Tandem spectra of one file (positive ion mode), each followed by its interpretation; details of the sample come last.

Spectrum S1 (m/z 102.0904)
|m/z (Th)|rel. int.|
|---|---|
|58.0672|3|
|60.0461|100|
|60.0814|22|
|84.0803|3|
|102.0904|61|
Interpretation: Ion formula probably C5H12NO+. RT = 453 s

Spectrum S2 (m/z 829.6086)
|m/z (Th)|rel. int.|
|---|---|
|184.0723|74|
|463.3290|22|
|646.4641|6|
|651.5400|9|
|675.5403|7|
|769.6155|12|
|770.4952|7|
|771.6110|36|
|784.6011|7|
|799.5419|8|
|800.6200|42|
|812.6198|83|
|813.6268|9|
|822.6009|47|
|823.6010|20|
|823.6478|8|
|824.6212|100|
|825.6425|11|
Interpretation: Ion formula probably C45H86N2O9P+. RT = 427 s

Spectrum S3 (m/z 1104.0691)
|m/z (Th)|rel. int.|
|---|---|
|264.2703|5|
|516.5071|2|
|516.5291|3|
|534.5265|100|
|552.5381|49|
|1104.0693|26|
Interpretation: Ion formula probably C70H139N2O6+. Some main peaks are unassigned, so the spectrum may be mixed. RT = 435 s

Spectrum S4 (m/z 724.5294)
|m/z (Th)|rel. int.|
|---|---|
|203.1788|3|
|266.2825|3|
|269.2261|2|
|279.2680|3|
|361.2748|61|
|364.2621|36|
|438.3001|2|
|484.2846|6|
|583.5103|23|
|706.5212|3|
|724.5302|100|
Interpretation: A weak lead: PE O-36:5, C41H74NO7P, [M+H]+. RT = 403 s.
Peak formulas, by exact mass: 203.1788 C15H23+; 266.2825 C18H36N+; 279.2680 C19H35O+; 583.5103 C39H67O3+; 724.5302 precursor

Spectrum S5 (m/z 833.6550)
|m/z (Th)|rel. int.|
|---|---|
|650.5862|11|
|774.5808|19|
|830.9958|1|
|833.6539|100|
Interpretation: Composition C47H91N2NaO6P+; not identified further. A better scan would help confirm this. RT = 440 s

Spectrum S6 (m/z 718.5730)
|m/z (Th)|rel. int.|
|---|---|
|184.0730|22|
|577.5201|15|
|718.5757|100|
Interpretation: C40H81NO7P+; most likely C40H80NO7P as [M+H]+. No structure assigned. Class: Glycerophospholipids. RT = 416 s.
Peak formulas, by exact mass: 184.0730 C5H15NO4P+; 577.5201 C37H69O4+; 718.5757 precursor

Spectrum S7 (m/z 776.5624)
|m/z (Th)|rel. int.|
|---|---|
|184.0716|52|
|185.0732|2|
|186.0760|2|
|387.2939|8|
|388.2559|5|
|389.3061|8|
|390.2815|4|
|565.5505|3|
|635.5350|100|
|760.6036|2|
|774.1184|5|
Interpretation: Composition C45H79NO7P+; not identified further. RT = 409 s

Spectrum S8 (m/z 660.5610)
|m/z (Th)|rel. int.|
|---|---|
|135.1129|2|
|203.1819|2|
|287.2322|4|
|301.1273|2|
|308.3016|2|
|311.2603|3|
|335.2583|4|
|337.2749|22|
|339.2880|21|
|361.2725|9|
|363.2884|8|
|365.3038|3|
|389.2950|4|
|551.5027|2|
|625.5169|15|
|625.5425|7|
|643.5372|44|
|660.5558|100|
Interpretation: Ion formula probably C41H74NO5+. Class: Glycerolipids. A better scan would help confirm this. RT = 454 s.
Peak formulas, by exact mass: 335.2583 C21H35O3+; 339.2880 C21H39O3+; 361.2725 C23H37O3+; 363.2884 C23H39O3+; 365.3038 C23H41O3+; 551.5027 C35H67O4+; 625.5169 C41H69O4+; 625.5425 C41H71NO3+•; 660.5558 precursor

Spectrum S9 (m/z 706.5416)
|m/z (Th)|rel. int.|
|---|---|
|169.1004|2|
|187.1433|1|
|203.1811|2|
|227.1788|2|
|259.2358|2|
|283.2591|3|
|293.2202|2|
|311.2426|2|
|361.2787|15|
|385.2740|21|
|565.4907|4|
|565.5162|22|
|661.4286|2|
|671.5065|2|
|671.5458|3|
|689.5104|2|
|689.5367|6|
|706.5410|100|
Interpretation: Ion formula probably C45H72NO5+. RT = 426 s.
Peak formulas, by exact mass: 169.1004 C13H13+; 227.1788 C17H23+; 385.2740 C25H37O3+; 689.5104 C45H69O5+; 689.5367 C45H71NO4+•; 706.5410 precursor

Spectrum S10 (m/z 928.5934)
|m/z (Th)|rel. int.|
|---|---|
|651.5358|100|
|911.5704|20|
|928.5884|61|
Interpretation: A weak lead: PI 40:6, C49H83O13P, [M+NH4]+. RT = 360 s

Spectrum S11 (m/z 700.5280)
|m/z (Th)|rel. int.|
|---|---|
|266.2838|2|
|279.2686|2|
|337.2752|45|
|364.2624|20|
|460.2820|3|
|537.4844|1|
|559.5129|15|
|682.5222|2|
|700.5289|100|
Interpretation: A weak lead: PE O-34:3, C39H74NO7P, [M+H]+. RT = 408 s.
Peak formulas, by exact mass: 266.2838 C18H36N+; 460.2820 C23H43NO6P+; 700.5289 precursor

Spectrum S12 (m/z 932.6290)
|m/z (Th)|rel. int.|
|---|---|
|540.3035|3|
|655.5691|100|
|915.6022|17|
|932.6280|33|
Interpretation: Ion formula probably C49H91NO13P+. Class: Glycerophospholipids. RT = 387 s

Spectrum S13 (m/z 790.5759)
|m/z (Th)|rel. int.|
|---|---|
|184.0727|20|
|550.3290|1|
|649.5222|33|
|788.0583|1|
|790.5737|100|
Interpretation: Ion formula probably C46H81NO7P+. RT = 386 s

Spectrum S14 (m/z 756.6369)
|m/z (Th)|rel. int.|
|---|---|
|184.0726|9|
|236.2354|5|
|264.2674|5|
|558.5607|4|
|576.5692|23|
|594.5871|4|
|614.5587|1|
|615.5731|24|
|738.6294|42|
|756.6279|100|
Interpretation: Composition C44H86NO8+; not identified further. Class: Sphingolipids. RT = 449 s.
Peak formulas, by exact mass: 184.0726 C9H12O4+•; 236.2354 C16H30N+; 264.2674 C18H34N+; 558.5607 C38H72NO+; 576.5692 C38H74NO2+; 615.5731 C41H75O3+; 756.6279 precursor

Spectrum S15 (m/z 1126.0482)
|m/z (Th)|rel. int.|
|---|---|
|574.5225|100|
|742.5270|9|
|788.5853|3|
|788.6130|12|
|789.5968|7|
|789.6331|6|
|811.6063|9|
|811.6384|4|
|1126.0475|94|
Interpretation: Ion formula probably C70H138N2NaO6+. Another ion of the same compound would help confirm this. RT = 435 s

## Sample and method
Sample origin: Mus musculus
Sample: treatment: control diet; strain: C57BL/6; material: plasma; time: 16 weeks of age
Study: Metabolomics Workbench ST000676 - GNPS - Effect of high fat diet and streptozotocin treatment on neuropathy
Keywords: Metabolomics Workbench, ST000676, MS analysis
